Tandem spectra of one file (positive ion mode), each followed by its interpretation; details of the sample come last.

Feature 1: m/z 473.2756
98.061 ... 41 C5H8NO+
120.081 ... 45 C8H10N+
169.134 ... 74 C9H17N2O+
183.149 ... 41 C10H19N2O+
197.129 ... 69 C10H17N2O2+
211.144 ... 39 C11H19N2O2+
217.133 ... 48 C13H17N2O+
229.155 ... 60 C11H21N2O3+
245.127 ... 37
263.140 ... 65 C14H19N2O3+
277.155 ... 100 C15H21N2O3+
360.192 ... 50 C19H26N3O4+
374.207 ... 87 C20H28N3O4+ loss of C5H9NO
473.276 ... 57 precursor
What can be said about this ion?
C25H37N4O5+; most likely C25H36N4O5 as [M+H]+. No structure assigned. (p = 0.87). Observed at 230 s.

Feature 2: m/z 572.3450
98.061 ... 24 C5H8NO+
120.081 ... 26 C8H10N+
126.055 ... 23 C6H8NO2+
169.134 ... 49 C9H17N2O+
180.102 ... 17 C10H14NO2+
197.129 ... 47 C10H17N2O2+
217.133 ... 37 C13H17N2O+
245.128 ... 30 C14H17N2O2+
277.154 ... 59 C15H21N2O3+
279.170 ... 15 C15H23N2O3+
374.207 ... 100 C20H28N3O4+
376.223 ... 30 C20H30N3O4+
473.276 ... 87 C25H37N4O5+ loss of C5H9NO
572.346 ... 22 precursor
Best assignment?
[M+H]+ of C30H45N5O6; a weak lead is CC(C)CC(NC(=O)C(Cc1ccccc1)NC(=O)C1CCCN1C(=O)C1CCCN1C(=O)C(N)C(C)C)C(=O)O or something close to it. (p = 0.54). Observed at 244 s.
Ranked candidates for C30H45N5O6 [M+H]+: CC(C)CC(NC(=O)C(Cc1ccccc1)NC(=O)C1CCCN1C(=O)C1CCCN1C(=O)C(N)C(C)C)C(=O)O: 54%; CCC(C)C(NC(=O)C(Cc1ccccc1)NC(=O)C1CCCN1C(=O)C1CCCN1C(=O)C(N)C(C)C)C(=O)O (in silico): 5%; none of these: 41%

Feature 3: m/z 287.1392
77.015 ... 2
77.018 ... 2
83.050 ... 100 C5H7O+
130.065 ... 4 C9H8N+
132.081 ... 3
157.076 ... 1
159.092 ... 26 C10H11N2+
188.071 ... 15 C11H10NO2+ loss of C5H9NO
205.097 ... 5 C11H13N2O2+ loss of C5H6O
226.218 ... 2
238.948 ... 1
241.134 ... 5 C15H17N2O+ loss of CH2O2
243.146 ... 1
287.139 ... 2 precursor
Identity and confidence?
[M+H]+ of C16H18N2O3; a weak lead is CC(C)=CC(=O)NC(Cc1c[nH]c2ccccc12)C(=O)O or something close to it. Likely class: Carboxylic acids and derivatives. (p = 0.51). Observed at 313 s.

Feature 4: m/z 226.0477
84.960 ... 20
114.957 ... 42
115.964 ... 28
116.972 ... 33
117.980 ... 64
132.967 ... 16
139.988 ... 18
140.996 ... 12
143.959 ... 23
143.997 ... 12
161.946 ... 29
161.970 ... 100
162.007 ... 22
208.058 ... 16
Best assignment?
Likely inorganic or metal-containing ion. (p = 0.80). Observed at 305 s.

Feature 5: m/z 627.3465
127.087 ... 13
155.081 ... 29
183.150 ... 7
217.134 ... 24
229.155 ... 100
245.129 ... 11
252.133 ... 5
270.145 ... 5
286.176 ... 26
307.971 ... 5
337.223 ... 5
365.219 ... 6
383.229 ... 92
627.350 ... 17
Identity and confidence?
Fragments with one fitting formula: 155.081 C7H11N2O2+, 127.087 C6H11N2O+. No formula scored well. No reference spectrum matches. Observed at 229 s.

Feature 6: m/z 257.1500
84.045 ... 55 C4H6NO+
86.097 ... 99 C5H12N+
129.066 ... 13 C5H9N2O2+
141.066 ... 10 C6H9N2O2+
146.118 ... 69 C7H16NO2+
197.129 ... 100 C10H17N2O2+ loss of C2H4O2
225.123 ... 10 C11H17N2O3+ loss of CH4O
257.152 ... 9 precursor
What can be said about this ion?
C12H21N2O4+; most likely C12H20N2O4 as [M+H]+. No structure assigned. Likely class: Carboxylic acids and derivatives. (p = 0.72). Observed at 240 s.
Ranked candidates for C12H20N2O4 [M+H]+: Pyroglutamylleucine methyl ester, COC(=O)C(CC(C)C)NC(=O)C1CCC(=O)N1: 18%; none of these: 82%

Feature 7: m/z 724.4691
87.045 ... 16 C4H7O2+
89.060 ... 100 C4H9O2+
107.071 ... 2
117.092 ... 2
131.071 ... 6 C6H11O3+
133.086 ... 74 C6H13O3+
175.097 ... 4 C8H15O4+
177.112 ... 23 C8H17O4+
183.150 ... 1
221.139 ... 2
283.175 ... 1
439.432 ... 1
679.409 ... 8
724.469 ... 11 precursor
Annotation?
Tentative composition C32H70NO16+. (p = 0.59). Observed at 239 s.
Ranked candidates for C32H66O16 [M+NH4]+: OCCOCCOCCOCCOCCOCCOCCOCCCCOCCOCCOCCOCCOCCOCCOCCO (in silico): 11%; CCOCCOCCOCCOCCOCCOCCOCCOCCOCCOCCOCCOCCOCCOCCOCCO: 4%; none of these: 85%

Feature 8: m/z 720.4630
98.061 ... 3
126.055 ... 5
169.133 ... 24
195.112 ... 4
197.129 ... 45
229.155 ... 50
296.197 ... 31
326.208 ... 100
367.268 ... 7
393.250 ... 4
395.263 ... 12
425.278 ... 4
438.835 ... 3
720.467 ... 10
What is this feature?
Fragments with one fitting formula: 169.133 C9H17N2O+, 126.055 C6H8NO2+. No formula scored well. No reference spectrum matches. Observed at 239 s.

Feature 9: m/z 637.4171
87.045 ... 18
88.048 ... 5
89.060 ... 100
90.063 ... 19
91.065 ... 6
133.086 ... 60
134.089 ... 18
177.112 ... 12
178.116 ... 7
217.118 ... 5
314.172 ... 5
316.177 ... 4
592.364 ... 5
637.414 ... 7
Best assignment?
Fragments with one fitting formula: 133.086 C6H13O3+, 89.060 C4H9O2+, 87.045 C4H7O2+. Often a marker: 133.086 (polyethylene glycol unit), 89.060 (polyethylene glycol unit); isomers are possible. No formula scored well. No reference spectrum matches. Observed at 231 s.

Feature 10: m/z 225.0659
88.022 ... 2
101.950 ... 2
113.964 ... 1
114.966 ... 1
119.994 ... 2
156.975 ... 2
160.987 ... 1
178.957 ... 1
179.060 ... 10 C12H7N2+ loss of CH2O2
184.105 ... 1
197.070 ... 1
201.973 ... 2
207.055 ... 37 C13H7N2O+ loss of H2O
225.066 ... 100 precursor
What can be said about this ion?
Tentatively phenazine-1-carboxylic acid, O=C(O)c1cccc2nc3ccccc3nc12 (C13H8N2O2, [M+H]+). This ion alone may not settle the call. (p = 0.56). Observed at 330 s.

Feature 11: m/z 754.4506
126.055 ... 5 C6H8NO2+
169.134 ... 28 C9H17N2O+
195.113 ... 5 C10H15N2O2+
197.129 ... 57 C10H17N2O2+
263.139 ... 56 C14H19N2O3+
296.197 ... 35 C15H26N3O3+
307.882 ... 4
307.922 ... 5
360.192 ... 100 C19H26N3O4+
367.271 ... 8
395.265 ... 10
459.260 ... 4
492.318 ... 4 C25H42N5O5+
754.445 ... 6 precursor
Which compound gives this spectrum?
Tentative composition C39H60N7O8+. (p = 0.69). Observed at 252 s.
Ranked candidates for C39H59N7O8 [M+H]+: CC(C)C(NC(=O)C1CCCN1)C(=O)NC(C(=O)NC(C(=O)N1CCCC1C(=O)N1CCCC1C(=O)NC(Cc1ccccc1)C(=O)O)C(C)C)C(C)C (in silico): 7%; CC(C)C(N)C(=O)N1CCCC1C(=O)NC(C(=O)NC(C(=O)N1CCCC1C(=O)N1CCCC1C(=O)NC(Cc1ccccc1)C(=O)O)C(C)C)C(C)C (in silico): 3%; none of these: 90%

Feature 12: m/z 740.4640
87.045 ... 18 C4H7O2+
89.060 ... 100 C4H9O2+
107.071 ... 1
117.091 ... 2
131.070 ... 5 C6H11O3+
133.086 ... 66 C6H13O3+
175.097 ... 4
177.112 ... 21 C8H17O4+
219.122 ... 2
221.138 ... 3
283.174 ... 1
723.440 ... 3
740.456 ... 2
Identity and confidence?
Likely HO-PEG16-OH, OCCOCCOCCOCCOCCOCCOCCOCCOCCOCCOCCOCCOCCOCCOCCOCCO (C32H66O17, [M+NH4]+). Likely class: Organooxygen compounds. (p = 0.84). Observed at 242 s.
Ranked candidates for C32H66O17 [M+NH4]+: HO-PEG16-OH, OCCOCCOCCOCCOCCOCCOCCOCCOCCOCCOCCOCCOCCOCCOCCOCCO: 84%; none of these: 16%

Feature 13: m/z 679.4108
87.045 ... 16 C4H7O2+
89.060 ... 100 C4H9O2+
107.071 ... 2
117.091 ... 3
131.070 ... 5 C6H11O3+
133.086 ... 59 C6H13O3+
175.096 ... 2
177.112 ... 12 C8H17O4+
187.914 ... 1
217.134 ... 1
221.139 ... 3
408.018 ... 1
532.711 ... 1
Best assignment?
Likely HO-PEG15-OH, OCCOCCOCCOCCOCCOCCOCCOCCOCCOCCOCCOCCOCCOCCOCCO (C30H62O16, [M+H]+). Likely class: Organooxygen compounds. (p = 0.86). Observed at 239 s.
Ranked candidates for C30H62O16 [M+H]+: HO-PEG15-OH, OCCOCCOCCOCCOCCOCCOCCOCCOCCOCCOCCOCCOCCOCCOCCO: 86%; none of these: 14%

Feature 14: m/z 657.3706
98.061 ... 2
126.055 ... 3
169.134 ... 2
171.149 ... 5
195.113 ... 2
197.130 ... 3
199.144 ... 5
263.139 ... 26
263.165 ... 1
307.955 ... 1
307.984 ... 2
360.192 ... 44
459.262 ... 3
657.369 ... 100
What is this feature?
Fragments with one fitting formula: 171.149 C9H19N2O+, 126.055 C6H8NO2+. No formula scored well. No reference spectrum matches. Observed at 237 s.

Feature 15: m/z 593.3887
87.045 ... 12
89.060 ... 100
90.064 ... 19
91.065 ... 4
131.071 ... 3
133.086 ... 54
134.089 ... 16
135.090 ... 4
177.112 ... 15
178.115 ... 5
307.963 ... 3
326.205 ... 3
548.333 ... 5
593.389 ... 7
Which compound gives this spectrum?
Fragments with one fitting formula: 133.086 C6H13O3+, 89.060 C4H9O2+, 87.045 C4H7O2+. Often a marker: 133.086 (polyethylene glycol unit), 89.060 (polyethylene glycol unit); isomers are possible. No formula scored well. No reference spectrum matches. Observed at 226 s.

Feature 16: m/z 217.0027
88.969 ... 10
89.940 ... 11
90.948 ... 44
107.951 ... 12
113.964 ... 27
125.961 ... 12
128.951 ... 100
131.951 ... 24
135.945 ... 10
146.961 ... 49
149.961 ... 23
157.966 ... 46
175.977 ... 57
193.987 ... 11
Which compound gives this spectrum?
Likely inorganic or metal-containing ion. (p = 0.80). Observed at 225 s.

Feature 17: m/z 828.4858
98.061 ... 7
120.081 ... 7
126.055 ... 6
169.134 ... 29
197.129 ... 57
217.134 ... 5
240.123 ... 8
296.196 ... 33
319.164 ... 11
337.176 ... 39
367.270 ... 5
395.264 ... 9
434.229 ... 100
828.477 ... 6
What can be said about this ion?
Fragments with one fitting formula: 169.134 C9H17N2O+, 126.055 C6H8NO2+, 120.081 C8H10N+, 98.061 C5H8NO+. No formula scored well. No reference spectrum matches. Observed at 241 s.

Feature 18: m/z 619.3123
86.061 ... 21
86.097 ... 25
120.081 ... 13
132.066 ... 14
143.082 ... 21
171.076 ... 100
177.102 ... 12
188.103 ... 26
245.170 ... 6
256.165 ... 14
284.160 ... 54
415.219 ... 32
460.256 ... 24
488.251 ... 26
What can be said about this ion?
Fragments with one fitting formula: 171.076 C7H11N2O3+, 143.082 C6H11N2O2+, 132.066 C5H10NO3+, 120.081 C8H10N+, 86.097 C5H12N+, 86.061 C4H8NO+. Often a marker: 86.097 (leucine or isoleucine immonium); isomers are possible. Formula candidates: C26H47N6O9S+ (score 0.16, explains 97%). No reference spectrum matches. Observed at 217 s.

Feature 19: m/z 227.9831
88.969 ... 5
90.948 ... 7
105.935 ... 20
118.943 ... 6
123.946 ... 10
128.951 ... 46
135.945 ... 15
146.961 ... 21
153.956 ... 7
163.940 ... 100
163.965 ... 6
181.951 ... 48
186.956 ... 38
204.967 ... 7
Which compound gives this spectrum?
Likely inorganic or metal-containing ion. (p = 0.80). Observed at 266 s.

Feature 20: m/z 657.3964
98.060 ... 4 C5H8NO+
126.055 ... 7 C6H8NO2+
166.086 ... 3
167.118 ... 2
169.134 ... 3
171.149 ... 10 C9H19N2O+
195.113 ... 3
197.129 ... 5 C10H17N2O2+
199.144 ... 13 C10H19N2O2+
263.139 ... 62 C14H19N2O3+
296.197 ... 2
298.214 ... 2
360.192 ... 100 C19H26N3O4+
459.264 ... 6
Best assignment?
[M+H]+ of C34H52N6O7; probably CC(C)C(N)C(=O)NC(C(=O)NC(C(=O)N1CCCC1C(=O)N1CCCC1C(=O)NC(Cc1ccccc1)C(=O)O)C(C)C)C(C)C or a near isomer. Likely class: Polypeptides. (p = 0.71). Observed at 240 s.
Ranked candidates for C34H52N6O7 [M+H]+: CC(C)C(N)C(=O)NC(C(=O)NC(C(=O)N1CCCC1C(=O)N1CCCC1C(=O)NC(Cc1ccccc1)C(=O)O)C(C)C)C(C)C: 71%; none of these: 29%

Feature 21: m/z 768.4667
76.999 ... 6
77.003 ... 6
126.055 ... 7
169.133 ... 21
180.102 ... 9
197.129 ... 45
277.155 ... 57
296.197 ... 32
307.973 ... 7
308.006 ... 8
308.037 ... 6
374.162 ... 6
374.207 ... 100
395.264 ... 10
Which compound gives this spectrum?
Fragments with one fitting formula: 126.055 C6H8NO2+. No formula scored well. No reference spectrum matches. Observed at 266 s.

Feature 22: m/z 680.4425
87.045 ... 14 C4H7O2+
89.060 ... 100 C4H9O2+
107.071 ... 1
117.091 ... 2
131.070 ... 6 C6H11O3+
133.086 ... 69 C6H13O3+
175.096 ... 3
177.112 ... 22 C8H17O4+
221.138 ... 4
283.175 ... 2
309.190 ... 1
327.201 ... 1
635.385 ... 7 C28H59O15+ loss of C2H7N
680.442 ... 11 precursor
Best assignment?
C30H66NO15+; most likely C30H62O15 as [M+NH4]+. No structure assigned. (p = 0.87). Observed at 233 s.
Ranked candidates for C30H62O15 [M+NH4]+: CCOCCOCCOCCOCCOCCOCCOCCOCCOCCOCCOCCOCCOCCOCCO: 43%; OCCOCCOCCOCCOCCOCCOCCCCOCCOCCOCCOCCOCCOCCOCCO: 17%; none of these: 40%

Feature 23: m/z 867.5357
98.061 ... 10 C5H8NO+
120.081 ... 24 C8H10N+
126.055 ... 12 C6H8NO2+
169.134 ... 34 C9H17N2O+
197.128 ... 64 C10H17N2O2+
217.133 ... 20 C13H17N2O+
245.129 ... 16 C14H17N2O2+
279.169 ... 11 C11H19N8O+
296.196 ... 35 C13H24N6O2+•
307.988 ... 11
360.191 ... 8
367.272 ... 8 C19H35N4O3+
376.226 ... 20 C21H26N7+
473.276 ... 100
Annotation?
Tentative composition C45H71N8O9+. (p = 0.66). Observed at 275 s.

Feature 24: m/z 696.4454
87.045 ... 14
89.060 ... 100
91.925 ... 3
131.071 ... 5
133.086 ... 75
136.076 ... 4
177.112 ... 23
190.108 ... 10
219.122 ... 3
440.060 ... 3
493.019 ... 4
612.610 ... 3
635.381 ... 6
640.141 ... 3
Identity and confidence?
Formula candidates: C34H67NO11P+ (score 0.71, explains 75%); C39H63NNaO8+ (score 0.11, explains 75%). Top candidate: [M+H]+ of C34H66NO11P. Under C34H67NO11P+: fragments: 190.108 C8H16NO4+, 177.112 C8H17O4+, 133.086 C6H13O3+, 131.071 C6H11O3+, 89.060 C4H9O2+, 87.045 C4H7O2+. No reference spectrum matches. Observed at 234 s.

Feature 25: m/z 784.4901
76.983 ... 2
76.986 ... 3
87.045 ... 18 C4H7O2+
89.060 ... 100 C4H9O2+
117.092 ... 2
131.071 ... 4 C6H11O3+
133.086 ... 65 C6H13O3+
175.097 ... 3
176.196 ... 2
177.112 ... 17 C8H17O4+
221.139 ... 3
307.911 ... 3
307.941 ... 4
307.971 ... 3
What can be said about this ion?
Likely HO-PEG17-OH, OCCOCCOCCOCCOCCOCCOCCOCCOCCOCCOCCOCCOCCOCCOCCOCCOCCO (C34H70O18, [M+NH4]+). Likely class: Organooxygen compounds. (p = 0.87). Observed at 246 s.
Ranked candidates for C34H70O18 [M+NH4]+: HO-PEG17-OH, OCCOCCOCCOCCOCCOCCOCCOCCOCCOCCOCCOCCOCCOCCOCCOCCOCCO: 87%; none of these: 13%

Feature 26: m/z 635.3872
86.097 ... 3
87.045 ... 16 C4H7O2+
89.060 ... 100 C4H9O2+
107.071 ... 1
117.091 ... 2
131.070 ... 4 C6H11O3+
133.086 ... 57 C6H13O3+
175.096 ... 3
177.112 ... 13 C8H17O4+
217.118 ... 8
221.138 ... 1
296.160 ... 2
314.171 ... 14
427.255 ... 1
Which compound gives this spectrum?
Likely HO-PEG14-OH, OCCOCCOCCOCCOCCOCCOCCOCCOCCOCCOCCOCCOCCOCCO (C28H58O15, [M+H]+). (p = 0.82). Observed at 233 s.
Ranked candidates for C28H58O15 [M+H]+: HO-PEG14-OH, OCCOCCOCCOCCOCCOCCOCCOCCOCCOCCOCCOCCOCCOCCO: 82%; none of these: 18%

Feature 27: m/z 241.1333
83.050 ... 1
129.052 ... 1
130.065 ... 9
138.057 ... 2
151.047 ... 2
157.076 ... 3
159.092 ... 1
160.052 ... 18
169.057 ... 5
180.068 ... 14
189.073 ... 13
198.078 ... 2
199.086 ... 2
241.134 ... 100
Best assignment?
Neutral losses: C3H6 to 199.086. Fragments with one fitting formula: 159.092 C10H11N2+, 157.076 C10H9N2+, 130.065 C9H8N+, 83.050 C5H7O+. Often a marker: 130.065 (indole methylene); isomers are possible. No formula scored well. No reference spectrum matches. Observed at 235 s.

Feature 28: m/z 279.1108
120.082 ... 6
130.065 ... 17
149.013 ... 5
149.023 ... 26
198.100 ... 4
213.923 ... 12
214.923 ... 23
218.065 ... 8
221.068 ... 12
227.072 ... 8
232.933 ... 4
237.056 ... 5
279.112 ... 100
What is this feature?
Ion formula C15H16N2NaO2+; adduct and structure open. This ion alone may not settle the call. Observed at 312 s.

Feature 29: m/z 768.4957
87.045 ... 20 C4H7O2+
89.060 ... 100 C4H9O2+
131.071 ... 6 C6H11O3+
133.086 ... 58 C6H13O3+
169.900 ... 4
175.097 ... 3
177.112 ... 21 C8H17O4+
264.178 ... 3
339.980 ... 3
529.303 ... 5
723.435 ... 5
768.493 ... 10 precursor
What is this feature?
C34H74NO17+; most likely C34H70O17 as [M+NH4]+. No structure assigned. Likely class: Organooxygen compounds. (p = 0.89). Observed at 243 s.
Ranked candidates for C34H70O17 [M+NH4]+: CCC(CO)(COCCOCCOCCOCCOCCOCCOCCO)COCCOCCOCCOCCOCCOCCOCCO (in silico): 7%; CCC(COCCOCCOCCOCCO)(COCCOCCOCCOCCOCCO)COCCOCCOCCOCCOCCO (in silico): 4%; none of these: 89%

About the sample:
Organism or sample type: Pseudomonas sp.
Mass spectrometer: Q-Exactive
Strain: SBMP6
Study: Non-targted MS/MS Natural Product Screening of Pseudomonas strains
Keywords: Natural Product Discovery, Pseudomonas, MS/MS
